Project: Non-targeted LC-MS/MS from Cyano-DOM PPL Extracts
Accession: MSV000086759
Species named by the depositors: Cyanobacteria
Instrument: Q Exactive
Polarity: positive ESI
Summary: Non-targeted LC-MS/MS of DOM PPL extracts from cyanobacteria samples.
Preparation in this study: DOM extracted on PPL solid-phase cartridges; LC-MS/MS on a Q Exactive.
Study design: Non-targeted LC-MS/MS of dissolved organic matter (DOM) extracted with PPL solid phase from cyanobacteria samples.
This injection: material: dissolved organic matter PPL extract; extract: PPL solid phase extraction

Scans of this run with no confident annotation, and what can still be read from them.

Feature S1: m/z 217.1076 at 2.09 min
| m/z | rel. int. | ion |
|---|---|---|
| 173.0808 | 100 | C8H13O4+ loss of C2H4O |
| 217.1072 | 98 | precursor |
| 155.0703 | 91 | C8H11O3+ loss of C2H6O2 |
| 111.0443 | 60 | C6H7O2+ |
| 129.0547 | 17 | C6H9O3+ loss of C4H8O2 |
| 89.0599 | 16 | C4H9O2+ |
| 101.0601 | 14 | C5H9O2+ |
| 83.0492 | 13 | C5H7O+ |
| 199.0962 | 12 | C10H15O4+ loss of H2O |
| 55.0545 | 7 | C4H7+ |
| 111.0808 | 4 |  |
| 127.0753 | 4 |  |
Which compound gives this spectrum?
[M+H]+ of C10H16O5; a weak lead is Lactone G (AA-DEG), O=C1CCCCC(=O)OCCOCCO1 or something close to it. (p = 0.62).
Chance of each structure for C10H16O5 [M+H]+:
Lactone G (AA-DEG), O=C1CCCCC(=O)OCCOCCO1 (31%)
none of these (69%)

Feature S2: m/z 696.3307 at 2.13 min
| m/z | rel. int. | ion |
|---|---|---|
| 204.0866 | 100 | C8H14NO5+ |
| 138.0549 | 63 | C7H8NO2+ |
| 168.0655 | 36 | C8H10NO3+ |
| 186.0759 | 35 | C8H12NO4+ |
| 126.0550 | 17 | C6H8NO2+ |
| 218.1501 | 13 | C9H20N3O3+ |
| 144.0656 | 13 | C6H10NO3+ |
| 99.1046 | 11 |  |
| 479.1871 | 7 |  |
| 156.1129 | 7 | C7H14N3O+ |
| 276.1081 | 6 |  |
| 84.0808 | 5 | C5H10N+ |
| 126.1153 | 3 |  |
| 70.0653 | 3 |  |
| 98.0602 | 3 |  |
Identity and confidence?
Ion formula probably C28H50N5O15+. (p = 0.64)

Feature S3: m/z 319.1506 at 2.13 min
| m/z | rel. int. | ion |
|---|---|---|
| 128.1070 | 100 | C7H14NO+ |
| 184.1330 | 25 | C10H18NO2+ |
| 154.1225 | 14 | C9H16NO+ |
| 214.1072 | 13 | C10H16NO4+ |
| 126.0913 | 12 | C7H12NO+ |
| 70.0652 | 11 | C4H8N+ |
| 243.1466 | 10 |  |
| 228.1234 | 9 | C11H18NO4+ loss of C2H5NO3 |
| 319.1515 | 9 | precursor |
| 98.0966 | 7 | C6H12N+ |
| 112.1123 | 5 | C7H14N+ |
| 84.0809 | 3 |  |
What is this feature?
Ion formula probably C13H23N2O7+. (p = 0.51)

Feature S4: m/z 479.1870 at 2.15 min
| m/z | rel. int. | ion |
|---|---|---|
| 138.0548 | 100 | C7H8NO2+ |
| 204.0866 | 65 | C8H14NO5+ |
| 168.0654 | 39 | C8H10NO3+ |
| 186.0759 | 38 | C8H12NO4+ |
| 126.0550 | 26 | C6H8NO2+ |
| 144.0655 | 22 | C6H10NO3+ |
| 98.0603 | 5 | C5H8NO+ |
| 84.0445 | 4 | C4H6NO+ |
Which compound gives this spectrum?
[M+H-H2O]+ of C19H32N2O13; probably (NAG)(NAM)-None, CC(=O)NC1C(OC2C(CO)OC(O)C(NC(C)=O)C2OC(C)C(=O)O)OC(CO)C(O)C1O or a near isomer. Likely class: Organooxygen compounds. (p = 0.82).
Chance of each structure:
(NAG)(NAM)-None, CC(=O)NC1C(OC2C(CO)OC(O)C(NC(C)=O)C2OC(C)C(=O)O)OC(CO)C(O)C1O as [M+H-H2O]+ (48%)
(NAG)(anNAM)-None, CC(=O)NC1C(OC2C3COC(O3)C(NC(C)=O)C2OC(C)C(=O)O)OC(CO)C(O)C1O as [M+H]+ (7%)
beta-MurNAc-(1->4)-GlcpNAc, CC(=O)NC1C(O)OC(CO)C(OC2OC(CO)C(O)C(OC(C)C(=O)O)C2NC(C)=O)C1O as [M+H-H2O]+ (7%)
CC(=O)NC1C(OC(=O)C(C)OC2C(O)C(CO)OC(O)C2NC(C)=O)OC(CO)C(O)C1O as [M+H-H2O]+ (3%)
none of these (35%)

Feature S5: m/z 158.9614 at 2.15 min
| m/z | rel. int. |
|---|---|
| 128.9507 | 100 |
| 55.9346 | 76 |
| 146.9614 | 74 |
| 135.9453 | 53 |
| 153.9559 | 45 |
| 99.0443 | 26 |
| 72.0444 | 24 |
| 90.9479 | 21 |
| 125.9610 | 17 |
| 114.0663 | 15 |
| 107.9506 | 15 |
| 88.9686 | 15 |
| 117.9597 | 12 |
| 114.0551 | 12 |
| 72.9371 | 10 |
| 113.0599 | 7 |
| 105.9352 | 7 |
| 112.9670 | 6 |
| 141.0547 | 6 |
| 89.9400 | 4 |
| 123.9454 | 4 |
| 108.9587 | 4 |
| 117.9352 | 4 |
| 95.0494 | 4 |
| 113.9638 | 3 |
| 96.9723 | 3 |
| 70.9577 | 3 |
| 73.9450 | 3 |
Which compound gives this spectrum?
Likely inorganic or metal-containing ion. (p = 0.80)

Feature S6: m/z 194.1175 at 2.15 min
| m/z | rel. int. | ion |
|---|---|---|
| 194.1172 | 100 | precursor |
| 135.0439 | 38 | C8H7O2+ loss of C3H9N |
| 58.0653 | 13 | C3H8N+ |
| 107.0493 | 2 | C7H7O+ loss of C4H9NO |
Best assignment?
[M]+ of C11H16NO2; a weak lead is (4-carboxyphenyl)methyl-trimethylazanium, C[N+](C)(C)Cc1ccc(C(=O)O)cc1 or something close to it. (p = 0.52).
Chance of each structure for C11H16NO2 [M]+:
(4-carboxyphenyl)methyl-trimethylazanium, C[N+](C)(C)Cc1ccc(C(=O)O)cc1 (35%)
(3-carboxyphenyl)methyl-trimethylazanium, C[N+](C)(C)Cc1cccc(C(=O)O)c1 (6%)
none of these (59%)

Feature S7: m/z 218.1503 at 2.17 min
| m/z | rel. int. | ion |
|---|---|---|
| 99.1045 | 100 |  |
| 70.0651 | 43 | C4H8N+ |
| 84.0809 | 42 | C5H10N+ |
| 126.1151 | 30 |  |
| 87.0918 | 25 | C4H11N2+ |
| 156.1130 | 19 | C7H14N3O+ loss of C2H6O2 |
| 83.0730 | 15 |  |
| 71.0491 | 15 | C4H7O+ |
| 218.1499 | 15 | precursor |
| 115.0755 | 13 | C6H11O2+ |
| 113.0599 | 12 | C6H9O2+ |
| 110.0966 | 10 | C7H12N+ |
| 57.0575 | 9 |  |
| 60.0809 | 8 | C3H10N+ |
| 125.1073 | 8 | C7H13N2+ loss of C2H7NO3 |
| 96.0809 | 7 | C6H10N+ |
| 158.1172 | 6 |  |
| 100.0759 | 5 | C5H10NO+ |
| 144.1019 | 5 | C7H14NO2+ loss of C2H6N2O |
| 58.0653 | 5 | C3H8N+ |
| 72.0807 | 5 | C4H10N+ |
| 115.1230 | 5 | C6H15N2+ |
| 73.0284 | 4 | C3H5O2+ |
| 172.1329 | 4 |  |
| 98.0841 | 4 |  |
| 171.1252 | 4 |  |
| 132.1017 | 4 |  |
| 112.1122 | 3 |  |
Which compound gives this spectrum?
Ion formula probably C9H20N3O3+. (p = 0.55)

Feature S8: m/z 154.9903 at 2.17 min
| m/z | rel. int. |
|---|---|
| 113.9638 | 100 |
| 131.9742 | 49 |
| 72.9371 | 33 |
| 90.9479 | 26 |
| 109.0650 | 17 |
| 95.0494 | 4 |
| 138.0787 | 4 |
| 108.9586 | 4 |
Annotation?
Likely inorganic or metal-containing ion. (p = 0.80)

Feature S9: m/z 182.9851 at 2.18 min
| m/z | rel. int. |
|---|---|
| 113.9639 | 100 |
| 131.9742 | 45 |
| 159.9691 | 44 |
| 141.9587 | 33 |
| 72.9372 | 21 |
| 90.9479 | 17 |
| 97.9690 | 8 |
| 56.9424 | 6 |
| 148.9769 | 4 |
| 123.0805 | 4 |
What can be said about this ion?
Likely inorganic or metal-containing ion. (p = 0.80)

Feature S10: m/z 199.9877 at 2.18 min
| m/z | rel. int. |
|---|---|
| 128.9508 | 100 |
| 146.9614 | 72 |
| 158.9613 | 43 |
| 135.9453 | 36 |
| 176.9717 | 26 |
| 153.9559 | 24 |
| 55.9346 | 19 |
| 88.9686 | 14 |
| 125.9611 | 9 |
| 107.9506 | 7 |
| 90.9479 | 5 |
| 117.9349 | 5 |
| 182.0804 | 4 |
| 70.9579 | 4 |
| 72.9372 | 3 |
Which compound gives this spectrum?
Likely inorganic or metal-containing ion. (p = 0.80)

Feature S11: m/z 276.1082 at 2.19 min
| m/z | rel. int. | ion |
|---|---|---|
| 138.0548 | 100 | C7H8NO2+ |
| 144.0656 | 24 | C6H10NO3+ |
| 168.0654 | 22 | C8H10NO3+ |
| 126.0550 | 21 | C6H8NO2+ |
| 186.0759 | 16 | C8H12NO4+ loss of C3H6O3 |
| 98.0603 | 7 | C5H8NO+ |
| 276.1077 | 6 | precursor |
| 96.0446 | 4 | C5H6NO+ |
| 84.0445 | 4 | C4H6NO+ |
| 109.0286 | 3 |  |
Identity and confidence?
[M+H-H2O]+ of C11H19NO8, probably N-Acetylmuramic Acid, CC(=O)NC1C(O)OC(CO)C(O)C1OC(C)C(=O)O. Likely class: Organooxygen compounds. (p = 0.77).
Chance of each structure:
N-Acetylmuramic Acid, CC(=O)NC1C(O)OC(CO)C(O)C1OC(C)C(=O)O as [M+H-H2O]+ (77%)
CC(O)=NC1C2OCC(O2)C(O)C1OC(C)C(=O)O as [M+H]+ (13%)
none of these (10%)

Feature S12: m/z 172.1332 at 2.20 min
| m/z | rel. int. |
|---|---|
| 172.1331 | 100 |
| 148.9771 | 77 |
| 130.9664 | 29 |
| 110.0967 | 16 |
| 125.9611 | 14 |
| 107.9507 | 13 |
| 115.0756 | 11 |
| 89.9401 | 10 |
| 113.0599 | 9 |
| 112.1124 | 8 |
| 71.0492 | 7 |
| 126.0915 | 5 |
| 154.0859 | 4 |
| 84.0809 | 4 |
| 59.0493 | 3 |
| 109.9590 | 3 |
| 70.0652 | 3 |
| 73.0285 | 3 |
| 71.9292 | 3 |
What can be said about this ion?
Likely formula C9H17NO2 ([M+H]+, ion C9H18NO2+). Some main peaks are unassigned, so the spectrum may be mixed.

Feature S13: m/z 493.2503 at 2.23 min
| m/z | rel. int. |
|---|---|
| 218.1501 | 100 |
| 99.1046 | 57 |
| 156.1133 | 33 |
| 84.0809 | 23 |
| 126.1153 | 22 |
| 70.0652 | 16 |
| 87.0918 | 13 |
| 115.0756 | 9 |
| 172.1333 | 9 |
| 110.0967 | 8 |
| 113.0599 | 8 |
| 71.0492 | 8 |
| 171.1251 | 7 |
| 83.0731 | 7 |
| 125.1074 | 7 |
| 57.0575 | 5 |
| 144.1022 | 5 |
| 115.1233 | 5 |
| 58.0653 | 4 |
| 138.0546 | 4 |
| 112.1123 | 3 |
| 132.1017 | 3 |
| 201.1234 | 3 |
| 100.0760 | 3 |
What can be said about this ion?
Small ions: 125.1074 C7H13N2+, 110.0967 C7H12N+, 87.0918 C4H11N2+, 84.0809 C5H10N+, 70.0652 C4H8N+. Possible markers: 84.0809 (lysine or pipecolate immonium), 70.0652 (proline immonium). No confident formula. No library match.

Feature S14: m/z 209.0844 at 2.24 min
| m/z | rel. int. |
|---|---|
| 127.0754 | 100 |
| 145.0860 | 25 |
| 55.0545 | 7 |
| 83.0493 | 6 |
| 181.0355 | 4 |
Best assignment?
Candidate ion formulas, none certain: C8H17O4S+, score 0.80. If right, neutral C8H16O4S, [M+H]+. Under C8H17O4S+: main product ions: 145.0860 C7H13O3+, 127.0754 C7H11O2+, 83.0493 C5H7O+, 55.0545 C4H7+. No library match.

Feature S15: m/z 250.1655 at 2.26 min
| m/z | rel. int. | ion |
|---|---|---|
| 115.0756 | 100 | C6H11O2+ |
| 129.0546 | 34 | C6H9O3+ |
| 97.0651 | 24 | C6H9O+ |
| 187.0964 | 15 | C9H15O4+ loss of C2H9NO |
| 215.0921 | 11 |  |
| 191.0698 | 10 |  |
| 141.0909 | 6 | C8H13O2+ |
| 197.0807 | 6 |  |
| 232.0976 | 6 |  |
| 169.0862 | 5 | C9H13O3+ loss of C2H11NO2 |
| 123.0805 | 5 |  |
| 103.0394 | 5 | C4H7O3+ |
| 58.0654 | 5 |  |
| 147.0805 | 5 | C10H11O+ |
| 179.1064 | 4 | C11H15O2+ loss of H9NO3 |
| 155.1067 | 4 |  |
| 233.1375 | 4 |  |
| 95.0858 | 4 |  |
| 151.0759 | 4 |  |
| 233.1020 | 3 |  |
| 145.0650 | 3 |  |
Annotation?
Likely formula C11H20O5 ([M+NH4]+, ion C11H24NO5+). (p = 0.83)

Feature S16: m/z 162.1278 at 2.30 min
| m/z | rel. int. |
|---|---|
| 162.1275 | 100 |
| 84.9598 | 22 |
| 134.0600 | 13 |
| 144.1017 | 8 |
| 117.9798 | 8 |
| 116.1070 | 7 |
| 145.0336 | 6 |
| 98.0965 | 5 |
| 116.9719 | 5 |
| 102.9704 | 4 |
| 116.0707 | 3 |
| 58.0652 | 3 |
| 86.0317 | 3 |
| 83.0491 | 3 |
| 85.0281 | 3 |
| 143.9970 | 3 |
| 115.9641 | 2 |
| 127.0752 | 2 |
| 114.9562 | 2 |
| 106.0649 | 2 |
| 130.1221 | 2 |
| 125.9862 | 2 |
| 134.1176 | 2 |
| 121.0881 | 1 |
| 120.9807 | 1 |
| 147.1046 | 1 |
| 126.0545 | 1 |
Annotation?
Small ions: 106.0649 C7H8N+, 58.0652 C3H8N+. No confident formula. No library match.

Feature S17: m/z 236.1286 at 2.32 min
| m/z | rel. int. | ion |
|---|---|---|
| 236.1287 | 100 | precursor |
| 141.0545 | 74 | C7H9O3+ loss of C6H9N |
| 218.1177 | 59 | C13H16NO2+ loss of H2O |
| 201.0755 | 38 |  |
| 121.0887 | 26 | C8H11N+• |
| 155.0704 | 18 | C8H11O3+ loss of C5H7N |
| 103.0393 | 18 | C4H7O3+ |
| 206.0673 | 14 |  |
| 219.0869 | 13 |  |
| 177.0544 | 12 | C10H9O3+ loss of C3H9N |
| 190.1229 | 11 | C12H16NO+ loss of CH2O2 |
| 113.0599 | 8 | C6H9O2+ |
| 99.0444 | 8 | C5H7O2+ |
| 218.0680 | 7 |  |
| 97.0652 | 7 | C6H9O+ |
| 173.0808 | 7 |  |
| 139.0749 | 7 | C8H11O2+ loss of C5H7NO |
| 183.1019 | 6 | C10H15O3+ loss of C3H3N |
| 183.0650 | 6 |  |
| 133.0646 | 6 | C9H9O+ |
| 109.0648 | 6 | C7H9O+ |
| 192.1378 | 6 | C12H18NO+ loss of CO2 |
| 123.0441 | 5 | C7H7O2+ |
| 177.0909 | 5 | C11H13O2+ loss of C2H5NO |
| 58.0654 | 4 | C3H8N+ |
| 85.0284 | 4 | C4H5O2+ |
| 95.0493 | 4 | C6H7O+ |
| 127.0756 | 4 | C7H11O2+ |
Best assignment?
Likely formula C13H17NO3 ([M+H]+, ion C13H18NO3+). (p = 0.83)

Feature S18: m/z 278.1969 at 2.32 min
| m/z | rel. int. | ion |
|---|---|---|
| 115.0756 | 100 | C6H11O2+ |
| 243.0866 | 29 |  |
| 215.0910 | 25 |  |
| 97.0651 | 22 | C6H9O+ |
| 197.0809 | 19 |  |
| 278.1985 | 17 | precursor |
| 225.0759 | 17 |  |
| 138.0544 | 14 | C7H8NO2+ |
| 183.0652 | 13 |  |
| 141.0911 | 10 | C8H13O2+ |
| 127.0392 | 10 | C6H7O3+ |
| 155.0703 | 9 |  |
| 103.0392 | 9 | C4H7O3+ |
| 140.0594 | 9 |  |
| 179.0698 | 9 |  |
| 201.0752 | 8 |  |
| 123.0802 | 8 |  |
| 151.0755 | 8 | C9H11O2+ |
| 95.0494 | 7 | C6H7O+ |
| 109.0650 | 7 | C7H9O+ |
| 85.0284 | 7 | C4H5O2+ |
| 261.0960 | 7 |  |
| 165.0546 | 7 |  |
| 137.0594 | 7 | C8H9O2+ |
| 197.1174 | 7 | C11H17O3+ loss of C2H11NO2 |
| 141.0545 | 6 | C7H9O3+ |
| 243.1234 | 6 |  |
| 95.0859 | 6 | C7H11+ |
Best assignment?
Ion formula probably C13H28NO5+. This scan alone may not settle the call. (p = 0.74)

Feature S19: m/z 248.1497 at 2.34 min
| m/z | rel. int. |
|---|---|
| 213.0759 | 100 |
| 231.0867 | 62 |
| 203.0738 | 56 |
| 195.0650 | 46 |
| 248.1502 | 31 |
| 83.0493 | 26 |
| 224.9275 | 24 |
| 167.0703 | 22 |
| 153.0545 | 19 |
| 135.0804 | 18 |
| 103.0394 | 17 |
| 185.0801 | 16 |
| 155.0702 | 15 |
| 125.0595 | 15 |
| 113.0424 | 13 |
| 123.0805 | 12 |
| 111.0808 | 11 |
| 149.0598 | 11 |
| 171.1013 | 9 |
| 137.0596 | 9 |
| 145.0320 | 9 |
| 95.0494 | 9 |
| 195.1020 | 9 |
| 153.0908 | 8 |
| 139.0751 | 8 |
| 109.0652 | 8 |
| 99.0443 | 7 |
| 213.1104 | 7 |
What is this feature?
Ion formula C11H22NO5+; adduct and structure open. This scan alone may not settle the call. Some main peaks are unassigned, so the spectrum may be mixed.
